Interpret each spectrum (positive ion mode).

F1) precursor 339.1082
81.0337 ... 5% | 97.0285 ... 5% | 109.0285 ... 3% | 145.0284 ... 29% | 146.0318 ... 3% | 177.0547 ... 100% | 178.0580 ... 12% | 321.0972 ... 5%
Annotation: [M+H-H2O]+ of C16H20O9; a weak lead is HY-N2723, COc1cc(C=CC(=O)OCC2OC(O)C(O)C(O)C2O)ccc1O or something close to it. Class: Cinnamic acids and derivatives. Retention 3.8 min.
Ranked candidates for C16H20O9 [M+H-H2O]+: HY-N2723, COc1cc(C=CC(=O)OCC2OC(O)C(O)C(O)C2O)ccc1O 0.19 | Feruloyl Hexoside, COc1cc(C=CC(=O)OC2OC(CO)C(O)C(O)C2O)ccc1O 0.14 | something else 0.67
Assigned peaks: 321.0972 C16H17O7+ (H2O lost) | 177.0547 C10H9O3+ | 145.0284 C9H5O2+ | 97.0285 C5H5O2+ | 81.0337 C5H5O+

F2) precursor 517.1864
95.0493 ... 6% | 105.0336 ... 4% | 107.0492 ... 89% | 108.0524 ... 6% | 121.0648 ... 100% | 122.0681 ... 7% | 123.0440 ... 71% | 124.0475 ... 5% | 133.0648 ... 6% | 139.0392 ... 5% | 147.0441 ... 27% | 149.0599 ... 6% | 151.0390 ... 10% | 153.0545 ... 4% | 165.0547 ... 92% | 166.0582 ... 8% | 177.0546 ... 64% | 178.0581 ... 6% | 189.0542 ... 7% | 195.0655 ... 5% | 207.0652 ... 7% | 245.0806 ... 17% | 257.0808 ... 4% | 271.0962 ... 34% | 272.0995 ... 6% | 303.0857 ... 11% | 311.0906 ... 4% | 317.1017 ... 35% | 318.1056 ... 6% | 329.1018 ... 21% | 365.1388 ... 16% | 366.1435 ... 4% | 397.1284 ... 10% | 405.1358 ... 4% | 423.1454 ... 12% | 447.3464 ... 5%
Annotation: Best ion formula, uncertain: C30H29O8+. This ion alone may not settle the call. Retention 3.8 min.
Assigned peaks: 423.1454 C24H23O7+ (C6H6O lost) | 405.1358 C24H21O6+ | 397.1284 C22H21O7+ | 365.1388 C22H21O5+ | 329.1018 C18H17O6+ | 317.1017 C17H17O6+ | 311.0906 C18H15O5+ | 303.0857 C16H15O6+ | 271.0962 C16H15O4+ | 245.0806 C14H13O4+ | 207.0652 C11H11O4+ | 195.0655 C10H11O4+ | 189.0542 C11H9O3+ | 177.0546 C10H9O3+ | 165.0547 C9H9O3+ | 151.0390 C8H7O3+ | 149.0599 C9H9O2+ | 139.0392 C7H7O3+ | 133.0648 C9H9O+ | 123.0440 C7H7O2+ | 121.0648 C8H9O+ | 107.0492 C7H7O+ | 105.0336 C7H5O+ | 95.0493 C6H7O+

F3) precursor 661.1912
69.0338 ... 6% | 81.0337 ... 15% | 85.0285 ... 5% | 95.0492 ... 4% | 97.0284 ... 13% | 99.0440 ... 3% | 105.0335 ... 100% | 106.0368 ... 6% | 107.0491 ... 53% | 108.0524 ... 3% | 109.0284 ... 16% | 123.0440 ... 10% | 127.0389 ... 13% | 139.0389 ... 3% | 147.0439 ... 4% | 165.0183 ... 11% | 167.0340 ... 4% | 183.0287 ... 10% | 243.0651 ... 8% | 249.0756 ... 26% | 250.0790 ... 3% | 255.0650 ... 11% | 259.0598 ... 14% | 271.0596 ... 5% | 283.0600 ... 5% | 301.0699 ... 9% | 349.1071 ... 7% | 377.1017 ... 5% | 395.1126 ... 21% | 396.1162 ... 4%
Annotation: By mass alone: 85.0285 C4H5O2+. Candidate ion formulas, none certain: C35H33O13+, score 0.17. Retention 3.9 min.

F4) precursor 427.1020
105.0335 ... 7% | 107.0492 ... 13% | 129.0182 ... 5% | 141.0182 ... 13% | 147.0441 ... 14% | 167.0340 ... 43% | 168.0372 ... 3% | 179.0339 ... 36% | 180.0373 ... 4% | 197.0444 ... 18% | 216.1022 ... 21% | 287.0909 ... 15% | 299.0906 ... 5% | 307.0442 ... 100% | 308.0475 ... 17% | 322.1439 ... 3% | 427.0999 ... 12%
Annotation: C22H19O9+; most likely C22H18O9 as [M+H]+. No structure assigned. Retention 3.9 min.
Assigned peaks: 427.0999 C22H19O9+ precursor | 307.0442 C14H11O8+ | 299.0906 C17H15O5+ | 287.0909 C16H15O5+ | 197.0444 C9H9O5+ | 179.0339 C9H7O4+ | 167.0340 C8H7O4+ | 141.0182 C6H5O4+ | 129.0182 C5H5O4+ | 107.0492 C7H7O+ | 105.0335 C7H5O+

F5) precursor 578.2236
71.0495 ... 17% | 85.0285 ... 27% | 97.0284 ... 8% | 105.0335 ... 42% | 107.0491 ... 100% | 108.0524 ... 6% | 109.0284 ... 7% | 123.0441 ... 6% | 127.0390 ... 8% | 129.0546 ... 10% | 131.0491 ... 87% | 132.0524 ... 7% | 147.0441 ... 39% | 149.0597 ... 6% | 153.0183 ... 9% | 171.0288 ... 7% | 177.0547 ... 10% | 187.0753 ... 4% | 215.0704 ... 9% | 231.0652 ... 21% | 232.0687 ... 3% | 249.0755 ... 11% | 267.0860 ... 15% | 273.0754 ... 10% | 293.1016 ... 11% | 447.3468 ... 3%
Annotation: By mass alone: 85.0285 C4H5O2+. Candidate ion formulas, none certain: C28H36NO12+, score 0.23. Retention 3.9 min.

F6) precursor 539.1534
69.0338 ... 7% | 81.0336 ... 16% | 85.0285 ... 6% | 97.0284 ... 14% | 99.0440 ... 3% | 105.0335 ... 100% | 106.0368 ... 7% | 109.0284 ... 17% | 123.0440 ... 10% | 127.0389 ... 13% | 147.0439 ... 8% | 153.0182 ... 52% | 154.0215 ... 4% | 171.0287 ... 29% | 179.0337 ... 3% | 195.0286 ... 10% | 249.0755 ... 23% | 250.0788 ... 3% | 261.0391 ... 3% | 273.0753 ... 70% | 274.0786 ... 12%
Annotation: Likely O=C(OCC1OC(Oc2cc(O)c3c(c2)OC(c2ccc(O)cc2)CC3=O)C(O)C(O)C1O)c1ccccc1 or a close isomer (C28H26O11, [M+H]+). Class: Flavonoids. Retention 3.9 min.
Ranked candidates for C28H26O11 [M+H]+: O=C(OCC1OC(Oc2cc(O)c3c(c2)OC(c2ccc(O)cc2)CC3=O)C(O)C(O)C1O)c1ccccc1 0.73 | something else 0.27
Assigned peaks: 273.0753 C15H13O5+ | 249.0755 C13H13O5+ | 195.0286 C9H7O5+ | 171.0287 C7H7O5+ | 153.0182 C7H5O4+ | 127.0389 C6H7O3+ | 123.0440 C7H7O2+ | 109.0284 C6H5O2+ | 105.0335 C7H5O+ | 97.0284 C5H5O2+ | 85.0285 C4H5O2+ | 81.0336 C5H5O+ | 69.0338 C4H5O+

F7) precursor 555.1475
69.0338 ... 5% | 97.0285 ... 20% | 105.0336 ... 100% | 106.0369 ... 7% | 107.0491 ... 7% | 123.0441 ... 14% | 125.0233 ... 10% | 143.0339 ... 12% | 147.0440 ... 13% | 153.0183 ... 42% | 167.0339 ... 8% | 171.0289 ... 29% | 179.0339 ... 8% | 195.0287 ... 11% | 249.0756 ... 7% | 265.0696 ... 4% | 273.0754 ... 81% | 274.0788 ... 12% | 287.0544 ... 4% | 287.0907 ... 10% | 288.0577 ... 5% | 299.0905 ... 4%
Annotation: Candidate ion formulas, none certain: C26H28NaO12+, score 0.31; C28H27O12+, score 0.21. Retention 3.9 min.

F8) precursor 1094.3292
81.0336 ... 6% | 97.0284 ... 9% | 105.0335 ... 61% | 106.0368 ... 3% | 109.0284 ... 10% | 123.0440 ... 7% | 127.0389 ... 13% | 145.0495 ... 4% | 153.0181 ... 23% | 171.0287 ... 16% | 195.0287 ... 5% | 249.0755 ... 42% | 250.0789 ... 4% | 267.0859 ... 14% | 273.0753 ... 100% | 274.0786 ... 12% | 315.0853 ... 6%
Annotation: [2M+NH4]+ of C28H26O11; a weak lead is O=C(OCC1OC(Oc2cc(O)c3c(c2)OC(c2ccc(O)cc2)CC3=O)C(O)C(O)C1O)c1ccccc1 or something close to it. Class: Flavonoids. This ion alone may not settle the call. Retention 3.9 min.
Assigned peaks: 315.0853 C17H15O6+ | 273.0753 C15H13O5+ | 267.0859 C13H15O6+ | 249.0755 C13H13O5+ | 195.0287 C9H7O5+ | 171.0287 C7H7O5+ | 153.0181 C7H5O4+ | 145.0495 C6H9O4+ | 127.0389 C6H7O3+ | 123.0440 C7H7O2+ | 109.0284 C6H5O2+ | 105.0335 C7H5O+ | 97.0284 C5H5O2+ | 81.0336 C5H5O+

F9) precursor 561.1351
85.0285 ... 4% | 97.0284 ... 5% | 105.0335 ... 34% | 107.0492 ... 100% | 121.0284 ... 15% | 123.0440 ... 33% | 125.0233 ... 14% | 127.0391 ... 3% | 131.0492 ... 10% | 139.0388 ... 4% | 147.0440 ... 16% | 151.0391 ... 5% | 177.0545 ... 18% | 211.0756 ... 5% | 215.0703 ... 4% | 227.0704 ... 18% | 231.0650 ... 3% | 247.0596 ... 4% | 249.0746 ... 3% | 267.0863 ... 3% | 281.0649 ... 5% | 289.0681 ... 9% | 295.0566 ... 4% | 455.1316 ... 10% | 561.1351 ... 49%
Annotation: [M+Na]+ of C28H26O11; a weak lead is O=C(OCC1OC(Oc2cc(O)c3c(c2)OC(c2ccc(O)cc2)CC3=O)C(O)C(O)C1O)c1ccccc1 or something close to it. This ion alone may not settle the call. Retention 3.9 min.
Assigned peaks: 561.1351 C28H26NaO11+ precursor | 295.0566 C15H12NaO5+ | 289.0681 C13H14NaO6+ | 227.0704 C14H11O3+ | 211.0756 C14H11O2+ | 177.0545 C10H9O3+ | 151.0391 C8H7O3+ | 131.0492 C9H7O+ | 125.0233 C6H5O3+ | 123.0440 C7H7O2+ | 121.0284 C7H5O2+ | 107.0492 C7H7O+ | 105.0335 C7H5O+ | 97.0284 C5H5O2+ | 85.0285 C4H5O2+

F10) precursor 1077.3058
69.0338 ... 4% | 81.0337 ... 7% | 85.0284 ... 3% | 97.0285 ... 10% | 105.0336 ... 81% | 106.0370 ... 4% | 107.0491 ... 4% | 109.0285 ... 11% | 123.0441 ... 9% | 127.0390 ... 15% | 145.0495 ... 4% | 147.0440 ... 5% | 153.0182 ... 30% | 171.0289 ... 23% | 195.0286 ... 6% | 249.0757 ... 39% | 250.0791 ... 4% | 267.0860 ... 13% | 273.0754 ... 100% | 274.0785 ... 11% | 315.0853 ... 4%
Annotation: Best ion formula, uncertain: C56H53O22+. This ion alone may not settle the call. Retention 3.9 min.
Assigned peaks: 273.0754 C15H13O5+ | 267.0860 C13H15O6+ | 249.0757 C13H13O5+ | 195.0286 C9H7O5+ | 171.0289 C7H7O5+ | 153.0182 C7H5O4+ | 127.0390 C6H7O3+ | 123.0441 C7H7O2+ | 109.0285 C6H5O2+ | 105.0336 C7H5O+ | 97.0285 C5H5O2+ | 81.0337 C5H5O+ | 69.0338 C4H5O+

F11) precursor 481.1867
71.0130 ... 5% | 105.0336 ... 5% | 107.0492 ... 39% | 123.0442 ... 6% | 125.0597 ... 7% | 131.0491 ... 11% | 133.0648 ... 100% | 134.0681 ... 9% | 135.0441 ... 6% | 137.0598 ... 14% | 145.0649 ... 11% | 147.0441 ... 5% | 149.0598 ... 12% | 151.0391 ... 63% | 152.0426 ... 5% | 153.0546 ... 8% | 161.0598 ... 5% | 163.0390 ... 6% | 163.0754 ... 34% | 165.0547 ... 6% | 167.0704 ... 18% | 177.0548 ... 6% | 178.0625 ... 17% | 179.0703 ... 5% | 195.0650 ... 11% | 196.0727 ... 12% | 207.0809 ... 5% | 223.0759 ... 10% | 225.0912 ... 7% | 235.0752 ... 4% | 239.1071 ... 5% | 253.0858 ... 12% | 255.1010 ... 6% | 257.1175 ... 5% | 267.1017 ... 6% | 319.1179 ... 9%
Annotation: Candidate ion formulas, none certain: C27H29O8+, score 0.26. Retention 3.9 min.

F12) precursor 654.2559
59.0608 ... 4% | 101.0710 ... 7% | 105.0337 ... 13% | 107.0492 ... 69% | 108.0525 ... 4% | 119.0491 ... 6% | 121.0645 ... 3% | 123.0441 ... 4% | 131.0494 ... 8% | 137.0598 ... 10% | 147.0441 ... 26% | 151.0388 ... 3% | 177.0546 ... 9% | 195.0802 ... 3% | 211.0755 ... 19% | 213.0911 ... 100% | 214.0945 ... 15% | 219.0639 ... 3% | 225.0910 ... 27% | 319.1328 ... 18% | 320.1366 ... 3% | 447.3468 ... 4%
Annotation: Best ion formula, uncertain: C35H36N5O8+. Retention 4.0 min.
Ranked candidates for C35H35N5O8 [M+H]+: COc1ccc2cc1-c1cccc(c1)OCC(=O)NCc1ccc(cc1)OC1CCN(C(=O)c3cc(=O)n(C)c(=O)n3C)CC1NC2=O 0.14 | COc1cc2ccc1OC1CN(C(=O)c3cc(=O)n(C)c(=O)n3C)CC1NC(=O)c1ccc(C)c(c1)-c1cccc(c1)OCC(=O)NC2 0.04 | something else 0.82
Assigned peaks: 319.1328 C21H19O3+ | 225.0910 C15H13O2+ | 213.0911 C14H13O2+ | 211.0755 C14H11O2+ | 177.0546 C10H9O3+ | 137.0598 C8H9O2+ | 131.0494 C9H7O+ | 123.0441 C7H7O2+ | 119.0491 C8H7O+ | 107.0492 C7H7O+ | 105.0337 C7H5O+ | 101.0710 C4H9N2O+

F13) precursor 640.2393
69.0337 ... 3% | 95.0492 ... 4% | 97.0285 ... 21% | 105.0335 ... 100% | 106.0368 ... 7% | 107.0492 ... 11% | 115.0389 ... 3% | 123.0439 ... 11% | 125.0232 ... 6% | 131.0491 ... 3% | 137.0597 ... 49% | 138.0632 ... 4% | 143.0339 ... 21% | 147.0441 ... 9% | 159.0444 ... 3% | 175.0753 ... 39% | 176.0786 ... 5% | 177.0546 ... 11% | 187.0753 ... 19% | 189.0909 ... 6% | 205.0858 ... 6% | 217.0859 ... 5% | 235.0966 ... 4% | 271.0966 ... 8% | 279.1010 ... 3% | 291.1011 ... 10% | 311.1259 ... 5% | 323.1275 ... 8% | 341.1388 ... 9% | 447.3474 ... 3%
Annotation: Candidate ion formulas, none certain: C33H38NO12+, score 0.11. Retention 4.0 min.

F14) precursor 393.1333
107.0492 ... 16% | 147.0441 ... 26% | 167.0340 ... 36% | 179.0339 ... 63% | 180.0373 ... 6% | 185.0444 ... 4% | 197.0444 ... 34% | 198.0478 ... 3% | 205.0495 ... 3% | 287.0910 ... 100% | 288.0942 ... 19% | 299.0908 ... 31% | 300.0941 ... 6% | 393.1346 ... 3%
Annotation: [M+H]+ of C23H20O6; a weak lead is methylphelligrin A, COc1cc2c(c(O)c1Cc1ccccc1O)C(=O)CC(c1ccc(O)cc1)O2 or something close to it. Retention 4.0 min.
Ranked candidates for C23H20O6 [M+H]+: COc1cc(O)c(Cc2ccccc2O)c(O)c1C(=O)C=Cc1ccc(O)cc1 0.17 | methylphelligrin A, COc1cc2c(c(O)c1Cc1ccccc1O)C(=O)CC(c1ccc(O)cc1)O2 0.14 | Methylphelligrin B, COc1cc(O)c2c(c1Cc1ccccc1O)OC(c1ccc(O)cc1)CC2=O 0.11 | COc1cc(O)c(Cc2ccccc2O)c2c1C(=O)CC(c1ccc(O)cc1)O2 (in silico) 0.10 | something else 0.48
Assigned peaks: 393.1346 C23H21O6+ precursor | 299.0908 C17H15O5+ (C6H6O lost) | 287.0910 C16H15O5+ | 197.0444 C9H9O5+ | 179.0339 C9H7O4+ | 167.0340 C8H7O4+ | 107.0492 C7H7O+

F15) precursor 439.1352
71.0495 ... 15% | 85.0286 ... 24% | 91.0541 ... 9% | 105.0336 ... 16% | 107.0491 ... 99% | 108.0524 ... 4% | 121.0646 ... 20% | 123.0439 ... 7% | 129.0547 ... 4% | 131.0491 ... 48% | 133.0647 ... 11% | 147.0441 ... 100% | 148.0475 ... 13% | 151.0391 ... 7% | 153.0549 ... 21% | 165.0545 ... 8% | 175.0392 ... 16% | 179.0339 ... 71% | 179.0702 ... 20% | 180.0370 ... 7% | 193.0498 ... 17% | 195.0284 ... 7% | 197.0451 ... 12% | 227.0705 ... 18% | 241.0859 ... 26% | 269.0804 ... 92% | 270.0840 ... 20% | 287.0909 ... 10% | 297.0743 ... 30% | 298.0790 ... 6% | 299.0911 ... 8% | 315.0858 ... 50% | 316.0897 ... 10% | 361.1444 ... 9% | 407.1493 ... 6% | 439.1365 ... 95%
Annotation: Best ion formula, uncertain: C22H24NaO8+. This scan alone may not settle the call. Retention 4.0 min.
Ranked candidates for C22H24O8 [M+Na]+: O=C(C=Cc1ccccc1)OCC1OC(Oc2ccccc2CO)C(O)C(O)C1O 0.19 | something else 0.81
Assigned peaks: 439.1365 C22H24NaO8+ precursor | 269.0804 C16H13O4+ | 241.0859 C15H13O3+ | 227.0705 C14H11O3+ | 197.0451 C9H9O5+ | 195.0284 C9H7O5+ | 193.0498 C10H9O4+ | 179.0702 C10H11O3+ | 179.0339 C9H7O4+ | 175.0392 C10H7O3+ | 165.0545 C9H9O3+ | 153.0549 C8H9O3+ | 151.0391 C8H7O3+ | 133.0647 C9H9O+ | 131.0491 C9H7O+ | 129.0547 C6H9O3+ | 123.0439 C7H7O2+ | 121.0646 C8H9O+ | 107.0491 C7H7O+ | 105.0336 C7H5O+ | 91.0541 C7H7+ | 85.0286 C4H5O2+ | 71.0495 C4H7O+

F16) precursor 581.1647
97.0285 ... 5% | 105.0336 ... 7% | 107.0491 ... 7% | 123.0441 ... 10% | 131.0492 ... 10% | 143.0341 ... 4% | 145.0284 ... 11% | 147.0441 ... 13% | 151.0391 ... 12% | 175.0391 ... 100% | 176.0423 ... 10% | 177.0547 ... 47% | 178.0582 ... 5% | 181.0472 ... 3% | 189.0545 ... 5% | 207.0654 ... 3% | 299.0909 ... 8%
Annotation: Best ion formula, uncertain: C30H29O12+. Retention 4.0 min.
Assigned peaks: 299.0909 C17H15O5+ | 189.0545 C11H9O3+ | 177.0547 C10H9O3+ | 175.0391 C10H7O3+ | 151.0391 C8H7O3+ | 145.0284 C9H5O2+ | 131.0492 C9H7O+ | 123.0441 C7H7O2+ | 107.0491 C7H7O+ | 105.0336 C7H5O+ | 97.0285 C5H5O2+

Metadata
Organism or sample type: Mus musculus
Mass spectrometer: Q Exactive
Preparation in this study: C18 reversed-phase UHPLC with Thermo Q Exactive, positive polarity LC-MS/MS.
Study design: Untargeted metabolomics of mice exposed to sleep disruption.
Sample metadata: method: C18 reversed-phase UHPLC, positive mode, Q Exactive; treatment: sleep disruption (group not specified); strain: C57BL/6N
Study: ONR MouseStudy
Tags: Sleep disruption
